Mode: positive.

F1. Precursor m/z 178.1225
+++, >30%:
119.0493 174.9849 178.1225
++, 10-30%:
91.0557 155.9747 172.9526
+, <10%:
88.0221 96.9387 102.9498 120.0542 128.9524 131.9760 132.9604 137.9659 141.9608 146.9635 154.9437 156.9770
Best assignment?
Tentative composition C11H16NO+. Observed at 718 s.

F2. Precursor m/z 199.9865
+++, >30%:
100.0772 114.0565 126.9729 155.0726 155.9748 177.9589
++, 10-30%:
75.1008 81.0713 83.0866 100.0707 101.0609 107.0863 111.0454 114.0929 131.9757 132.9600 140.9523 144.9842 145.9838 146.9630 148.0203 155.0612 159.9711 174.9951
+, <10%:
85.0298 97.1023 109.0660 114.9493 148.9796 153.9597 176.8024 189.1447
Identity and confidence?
Likely inorganic or metal-containing ion. This scan alone may not settle the call. Observed at 720 s.

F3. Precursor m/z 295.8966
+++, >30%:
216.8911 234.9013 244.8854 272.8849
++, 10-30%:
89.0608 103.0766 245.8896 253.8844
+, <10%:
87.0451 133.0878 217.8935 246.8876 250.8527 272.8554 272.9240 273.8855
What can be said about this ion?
Likely inorganic or metal-containing ion. Observed at 718 s.

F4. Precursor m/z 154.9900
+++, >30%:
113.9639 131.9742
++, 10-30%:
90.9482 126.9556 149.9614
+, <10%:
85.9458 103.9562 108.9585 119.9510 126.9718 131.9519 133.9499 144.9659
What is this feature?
Likely inorganic or metal-containing ion. Observed at 720 s.

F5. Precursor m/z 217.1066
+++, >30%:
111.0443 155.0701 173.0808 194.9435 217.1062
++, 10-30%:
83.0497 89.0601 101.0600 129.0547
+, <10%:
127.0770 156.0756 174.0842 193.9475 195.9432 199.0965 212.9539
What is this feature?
[M+H]+ of C10H16O5; best candidate, uncertain: Lactone G (AA-DEG), O=C1CCCCC(=O)OCCOCCO1. Observed at 718 s.
Annotated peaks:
83.0497 C5H7O+
89.0601 C4H9O2+
101.0600 C5H9O2+
111.0443 C6H7O2+
129.0547 C6H9O3+ loss of C4H8O2
173.0808 C8H13O4+ loss of C2H4O
199.0965 C10H15O4+ loss of H2O
217.1062 precursor
Possible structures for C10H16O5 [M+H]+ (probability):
Lactone G (AA-DEG), O=C1CCCCC(=O)OCCOCCO1 0.62
none of these 0.38

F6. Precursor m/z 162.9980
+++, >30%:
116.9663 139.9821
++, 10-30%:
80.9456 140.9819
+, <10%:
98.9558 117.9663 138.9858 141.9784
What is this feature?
Likely inorganic or metal-containing ion. Observed at 718 s.

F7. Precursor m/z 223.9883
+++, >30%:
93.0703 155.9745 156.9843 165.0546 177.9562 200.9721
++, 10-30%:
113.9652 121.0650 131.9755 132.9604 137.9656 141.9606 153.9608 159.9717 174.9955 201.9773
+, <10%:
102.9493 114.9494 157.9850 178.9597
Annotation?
Likely inorganic or metal-containing ion. Observed at 717 s.

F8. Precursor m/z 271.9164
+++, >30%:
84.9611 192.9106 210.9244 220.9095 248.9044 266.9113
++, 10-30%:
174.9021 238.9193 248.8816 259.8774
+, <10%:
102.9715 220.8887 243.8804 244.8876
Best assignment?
Likely inorganic or metal-containing ion. Observed at 717 s.

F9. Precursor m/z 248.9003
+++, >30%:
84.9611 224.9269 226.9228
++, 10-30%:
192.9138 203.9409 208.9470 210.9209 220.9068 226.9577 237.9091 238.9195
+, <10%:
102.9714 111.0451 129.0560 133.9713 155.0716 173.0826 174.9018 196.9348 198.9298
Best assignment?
Likely inorganic or metal-containing ion. Observed at 716 s.

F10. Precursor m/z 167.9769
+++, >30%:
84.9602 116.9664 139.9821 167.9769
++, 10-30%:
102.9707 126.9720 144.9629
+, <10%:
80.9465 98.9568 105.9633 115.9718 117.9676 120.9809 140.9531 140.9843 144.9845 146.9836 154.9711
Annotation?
Likely inorganic or metal-containing ion. Observed at 717 s.

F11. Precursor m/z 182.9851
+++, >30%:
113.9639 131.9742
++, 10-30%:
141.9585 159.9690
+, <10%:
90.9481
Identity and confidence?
Likely inorganic or metal-containing ion. Observed at 717 s.

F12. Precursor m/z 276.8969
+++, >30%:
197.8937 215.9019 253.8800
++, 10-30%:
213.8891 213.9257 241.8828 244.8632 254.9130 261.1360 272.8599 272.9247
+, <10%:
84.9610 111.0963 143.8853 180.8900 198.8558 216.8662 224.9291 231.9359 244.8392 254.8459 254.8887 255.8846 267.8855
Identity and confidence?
Likely inorganic or metal-containing ion. Observed at 719 s.

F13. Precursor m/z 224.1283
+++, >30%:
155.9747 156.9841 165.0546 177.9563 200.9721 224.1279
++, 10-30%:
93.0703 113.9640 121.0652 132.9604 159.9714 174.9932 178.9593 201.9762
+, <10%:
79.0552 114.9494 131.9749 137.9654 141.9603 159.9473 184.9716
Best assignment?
Tentative composition C12H18NO3+. This spectrum alone may not be enough to confirm it. Some main peaks are unassigned, so the spectrum may be mixed. Observed at 719 s.

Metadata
Sample origin: Homo sapiens
Instrument: Q Exactive
Study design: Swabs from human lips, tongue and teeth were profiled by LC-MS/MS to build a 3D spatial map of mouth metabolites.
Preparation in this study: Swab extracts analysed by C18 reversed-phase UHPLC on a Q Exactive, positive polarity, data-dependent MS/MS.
Method: C18 RP-UHPLC, Q Exactive, positive mode
Material: mouth swab
Project: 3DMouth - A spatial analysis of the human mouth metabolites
